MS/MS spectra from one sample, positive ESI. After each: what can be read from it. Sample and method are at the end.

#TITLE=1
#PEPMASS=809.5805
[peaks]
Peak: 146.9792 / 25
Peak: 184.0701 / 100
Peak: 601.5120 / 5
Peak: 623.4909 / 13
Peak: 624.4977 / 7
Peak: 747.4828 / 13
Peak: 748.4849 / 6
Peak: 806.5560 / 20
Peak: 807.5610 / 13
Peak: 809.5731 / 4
Tentative composition C45H82N2O8P+. This ion alone may not settle the call. Retention time: 9.5 min.

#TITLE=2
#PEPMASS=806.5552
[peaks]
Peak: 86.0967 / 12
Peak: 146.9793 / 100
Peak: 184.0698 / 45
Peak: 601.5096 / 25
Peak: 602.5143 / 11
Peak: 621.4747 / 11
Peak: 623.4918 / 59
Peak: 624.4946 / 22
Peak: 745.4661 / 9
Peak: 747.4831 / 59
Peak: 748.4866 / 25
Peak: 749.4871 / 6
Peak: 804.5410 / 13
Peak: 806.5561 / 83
Losses from the precursor: C3H9N to 747.4831. Low-mass fragments fit 86.0967 C5H12N+. Formula: undetermined. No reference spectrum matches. Retention time: 9.7 min.

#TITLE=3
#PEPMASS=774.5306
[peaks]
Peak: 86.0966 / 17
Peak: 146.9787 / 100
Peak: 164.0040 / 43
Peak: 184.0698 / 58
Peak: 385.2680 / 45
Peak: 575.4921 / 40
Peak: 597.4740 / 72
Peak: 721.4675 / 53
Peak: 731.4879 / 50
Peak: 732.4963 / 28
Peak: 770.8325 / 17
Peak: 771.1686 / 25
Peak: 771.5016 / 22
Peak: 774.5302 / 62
Low-mass fragments fit 86.0966 C5H12N+. Commonly read as 86.0966 (leucine or isoleucine immonium), though other structures fit. Formula: undetermined. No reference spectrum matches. Retention time: 9.8 min.

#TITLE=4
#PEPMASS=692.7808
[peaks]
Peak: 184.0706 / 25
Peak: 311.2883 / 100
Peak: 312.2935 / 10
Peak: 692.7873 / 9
Likely inorganic or metal-containing ion. This scan alone may not settle the call. Estimated probability 0.71. Retention time: 9.8 min.

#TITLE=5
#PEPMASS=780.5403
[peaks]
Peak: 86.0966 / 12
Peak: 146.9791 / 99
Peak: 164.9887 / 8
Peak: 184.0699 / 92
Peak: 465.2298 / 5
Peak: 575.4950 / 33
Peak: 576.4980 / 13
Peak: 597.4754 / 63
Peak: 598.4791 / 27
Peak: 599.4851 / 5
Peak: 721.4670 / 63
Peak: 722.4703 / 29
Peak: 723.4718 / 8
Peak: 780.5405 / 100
Losses from the precursor: C3H9N to 721.4670. Low-mass fragments fit 86.0966 C5H12N+. Formula: undetermined. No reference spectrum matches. Retention time: 9.9 min.

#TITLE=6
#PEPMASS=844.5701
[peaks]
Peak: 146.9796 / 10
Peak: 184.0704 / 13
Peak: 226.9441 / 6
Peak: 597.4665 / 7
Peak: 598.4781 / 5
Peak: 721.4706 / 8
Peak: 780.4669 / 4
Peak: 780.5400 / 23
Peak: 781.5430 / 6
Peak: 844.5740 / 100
Tentative composition C45H83NO11P+. This scan alone may not settle the call. Estimated probability 0.74. Retention time: 10.1 min.
Fragment ions: 146.9796 C3HNO6+•; 597.4665 C35H66O5P+; 598.4781 C31H69NO7P+; 780.5400 C40H79NO11P+ (loss of C5H4); 844.5740 C45H83NO11P+ (precursor)

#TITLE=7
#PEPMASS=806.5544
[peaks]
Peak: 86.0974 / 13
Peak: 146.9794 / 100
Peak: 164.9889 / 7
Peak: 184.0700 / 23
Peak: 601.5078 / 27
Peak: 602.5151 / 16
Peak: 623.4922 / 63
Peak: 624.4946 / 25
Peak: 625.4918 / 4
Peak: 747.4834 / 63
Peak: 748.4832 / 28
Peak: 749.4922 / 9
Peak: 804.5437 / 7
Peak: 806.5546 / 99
Losses from the precursor: C3H9N to 747.4834. Low-mass fragments fit 86.0974 C5H12N+. Formula: undetermined. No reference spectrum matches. Retention time: 10.2 min.

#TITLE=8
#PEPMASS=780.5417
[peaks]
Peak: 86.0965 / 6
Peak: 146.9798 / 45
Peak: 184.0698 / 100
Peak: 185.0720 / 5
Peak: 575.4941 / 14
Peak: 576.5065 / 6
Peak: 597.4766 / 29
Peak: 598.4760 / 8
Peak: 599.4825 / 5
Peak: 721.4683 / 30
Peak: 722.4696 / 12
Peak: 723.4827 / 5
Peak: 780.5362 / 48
Losses from the precursor: C3H9N to 721.4683. Low-mass fragments fit 86.0965 C5H12N+. Formula: undetermined. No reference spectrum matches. Retention time: 10.4 min.

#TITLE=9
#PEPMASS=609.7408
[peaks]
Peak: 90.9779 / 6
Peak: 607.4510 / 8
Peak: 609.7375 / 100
Likely inorganic or metal-containing ion. This scan alone may not settle the call. Estimated probability 0.78. Retention time: 10.4 min.

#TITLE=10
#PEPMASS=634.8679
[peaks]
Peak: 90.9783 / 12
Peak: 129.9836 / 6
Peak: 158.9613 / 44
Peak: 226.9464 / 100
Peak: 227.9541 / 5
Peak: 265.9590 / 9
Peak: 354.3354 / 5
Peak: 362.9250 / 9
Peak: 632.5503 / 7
Likely inorganic or metal-containing ion. Estimated probability 0.80. Retention time: 10.7 min.

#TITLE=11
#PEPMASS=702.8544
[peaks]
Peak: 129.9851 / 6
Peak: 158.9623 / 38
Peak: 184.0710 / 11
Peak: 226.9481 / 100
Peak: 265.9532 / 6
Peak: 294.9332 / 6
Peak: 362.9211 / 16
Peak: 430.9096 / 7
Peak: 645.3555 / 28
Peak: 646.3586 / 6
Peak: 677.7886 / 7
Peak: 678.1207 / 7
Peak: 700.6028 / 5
Likely salt cluster ion: C7H14O21P2Na9+. This scan alone may not settle the call. Estimated probability 0.80. Retention time: 10.8 min.

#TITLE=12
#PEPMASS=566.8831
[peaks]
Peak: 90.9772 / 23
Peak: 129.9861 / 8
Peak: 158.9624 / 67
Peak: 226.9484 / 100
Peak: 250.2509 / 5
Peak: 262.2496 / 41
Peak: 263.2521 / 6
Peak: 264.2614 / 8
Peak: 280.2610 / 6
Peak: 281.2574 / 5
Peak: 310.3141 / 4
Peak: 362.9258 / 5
Likely inorganic or metal-containing ion. Estimated probability 0.80. Retention time: 10.9 min.

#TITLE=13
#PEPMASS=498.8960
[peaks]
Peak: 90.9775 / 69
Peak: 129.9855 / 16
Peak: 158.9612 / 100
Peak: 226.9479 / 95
Likely salt cluster ion: C7H3O10F6Na6+. Estimated probability 0.96. Retention time: 11.0 min.

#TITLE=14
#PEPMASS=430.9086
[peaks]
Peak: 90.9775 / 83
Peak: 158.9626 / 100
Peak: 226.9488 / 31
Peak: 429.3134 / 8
Likely inorganic or metal-containing ion. Estimated probability 0.80. Retention time: 11.1 min.

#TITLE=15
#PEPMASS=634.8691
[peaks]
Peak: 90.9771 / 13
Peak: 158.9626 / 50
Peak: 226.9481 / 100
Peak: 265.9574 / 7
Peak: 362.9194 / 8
Likely inorganic or metal-containing ion. Estimated probability 0.80. Retention time: 11.2 min.

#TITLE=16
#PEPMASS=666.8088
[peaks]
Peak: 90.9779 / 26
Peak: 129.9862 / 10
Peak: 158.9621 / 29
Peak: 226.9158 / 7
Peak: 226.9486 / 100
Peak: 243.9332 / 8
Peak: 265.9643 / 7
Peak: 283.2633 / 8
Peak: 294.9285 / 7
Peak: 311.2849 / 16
Likely inorganic or metal-containing ion. Estimated probability 0.80. Retention time: 11.2 min.

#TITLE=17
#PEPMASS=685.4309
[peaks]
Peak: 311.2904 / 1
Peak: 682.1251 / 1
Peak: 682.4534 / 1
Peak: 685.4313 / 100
The ion is C42H63NaO4P+. This ion alone may not settle the call. Retention time: 11.3 min.

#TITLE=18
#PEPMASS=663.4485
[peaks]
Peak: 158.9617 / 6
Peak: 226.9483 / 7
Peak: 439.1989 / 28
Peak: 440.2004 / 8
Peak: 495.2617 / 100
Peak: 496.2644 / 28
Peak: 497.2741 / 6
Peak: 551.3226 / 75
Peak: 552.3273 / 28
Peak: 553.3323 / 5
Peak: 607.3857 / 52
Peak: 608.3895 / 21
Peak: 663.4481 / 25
The ion is C42H64O4P+. This scan alone may not settle the call. Much of the strong signal is not assigned to this ion. Retention time: 11.3 min.

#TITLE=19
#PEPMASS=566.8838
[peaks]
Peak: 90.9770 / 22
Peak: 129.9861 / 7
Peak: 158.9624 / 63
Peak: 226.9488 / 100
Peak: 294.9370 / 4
Likely inorganic or metal-containing ion. Estimated probability 0.80. Retention time: 11.4 min.

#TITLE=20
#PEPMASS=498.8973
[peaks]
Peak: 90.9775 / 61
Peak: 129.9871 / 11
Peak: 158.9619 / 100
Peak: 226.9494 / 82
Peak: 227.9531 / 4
Likely salt cluster ion: C7H3O10F6Na6+. Estimated probability 0.96. Retention time: 11.5 min.

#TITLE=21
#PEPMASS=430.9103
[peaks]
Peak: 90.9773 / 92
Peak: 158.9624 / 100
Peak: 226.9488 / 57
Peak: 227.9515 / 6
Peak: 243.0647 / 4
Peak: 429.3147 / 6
Likely inorganic or metal-containing ion. Estimated probability 0.80. Retention time: 11.6 min.

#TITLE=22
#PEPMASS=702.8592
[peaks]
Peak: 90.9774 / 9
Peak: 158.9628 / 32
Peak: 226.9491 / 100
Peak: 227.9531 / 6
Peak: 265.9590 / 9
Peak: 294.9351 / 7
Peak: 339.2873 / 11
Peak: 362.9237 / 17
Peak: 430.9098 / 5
Likely salt cluster ion: C7H14O21P2Na9+. This scan alone may not settle the call. Estimated probability 0.79. Retention time: 11.7 min.

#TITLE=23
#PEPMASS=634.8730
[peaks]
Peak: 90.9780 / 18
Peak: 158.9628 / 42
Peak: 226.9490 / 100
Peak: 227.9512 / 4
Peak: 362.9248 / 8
Likely inorganic or metal-containing ion. Estimated probability 0.80. Retention time: 11.7 min.

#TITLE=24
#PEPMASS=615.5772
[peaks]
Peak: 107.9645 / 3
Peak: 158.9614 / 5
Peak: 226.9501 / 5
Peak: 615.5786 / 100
Likely inorganic or metal-containing ion. This scan alone may not settle the call. Estimated probability 0.78. Retention time: 11.8 min.

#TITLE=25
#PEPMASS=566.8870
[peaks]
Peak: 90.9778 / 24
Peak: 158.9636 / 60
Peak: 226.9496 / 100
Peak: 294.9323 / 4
Likely inorganic or metal-containing ion. Estimated probability 0.80. Retention time: 12.0 min.

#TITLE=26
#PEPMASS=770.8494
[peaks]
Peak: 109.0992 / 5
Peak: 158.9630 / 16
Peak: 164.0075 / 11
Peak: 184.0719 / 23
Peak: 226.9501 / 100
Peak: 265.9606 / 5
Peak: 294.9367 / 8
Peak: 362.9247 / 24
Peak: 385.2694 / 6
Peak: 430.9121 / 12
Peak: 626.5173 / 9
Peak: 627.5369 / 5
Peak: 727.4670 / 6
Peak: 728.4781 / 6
Likely salt cluster ion: C11H7O18F6Na10+. This scan alone may not settle the call. Estimated probability 0.88. Retention time: 12.1 min.

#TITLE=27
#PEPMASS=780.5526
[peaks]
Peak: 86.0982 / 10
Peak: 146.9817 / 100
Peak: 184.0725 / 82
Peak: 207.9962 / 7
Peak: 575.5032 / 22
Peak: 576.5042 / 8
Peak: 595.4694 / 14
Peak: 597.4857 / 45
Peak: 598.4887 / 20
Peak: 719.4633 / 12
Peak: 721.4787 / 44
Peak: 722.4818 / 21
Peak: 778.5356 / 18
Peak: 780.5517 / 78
Likely formula C42H80NO8P ([M+Na]+, ion C42H80NNaO8P+). Class: Glycerophospholipids. Estimated probability 0.72. Retention time: 12.2 min.
Fragment ions: 146.9817 C2H5NaO4P+; 721.4787 C39H71NaO8P+ (loss of C3H9N); 780.5517 C42H80NNaO8P+ (precursor)

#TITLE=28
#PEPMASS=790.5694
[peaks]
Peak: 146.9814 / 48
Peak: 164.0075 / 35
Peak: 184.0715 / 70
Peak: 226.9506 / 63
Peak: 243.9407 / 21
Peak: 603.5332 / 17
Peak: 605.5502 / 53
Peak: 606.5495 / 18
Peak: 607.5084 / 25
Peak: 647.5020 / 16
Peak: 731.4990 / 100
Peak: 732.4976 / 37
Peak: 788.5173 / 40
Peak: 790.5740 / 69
Tentative composition C44H82NNaO7P+. Class: Glycerophospholipids. This scan alone may not settle the call. Estimated probability 0.74. Retention time: 12.2 min.
Fragment ions: 146.9814 C2H5NaO4P+; 164.0075 C2H8NNaO4P+; 731.4990 C41H73NaO7P+ (loss of C3H9N); 732.4976 C40H72NNaO7P+ (loss of C4H10); 790.5740 C44H82NNaO7P+ (precursor)

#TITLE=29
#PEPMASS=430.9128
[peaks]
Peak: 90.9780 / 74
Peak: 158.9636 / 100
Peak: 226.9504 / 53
Likely inorganic or metal-containing ion. Estimated probability 0.80. Retention time: 12.2 min.

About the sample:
Source: Mus musculus
Mass spectrometer: impact
Preparation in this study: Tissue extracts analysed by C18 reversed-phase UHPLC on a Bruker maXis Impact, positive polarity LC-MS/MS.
Sample metadata: treatment: GBS colonization; material: cervix; method: C18 RP-UHPLC positive maXis Impact
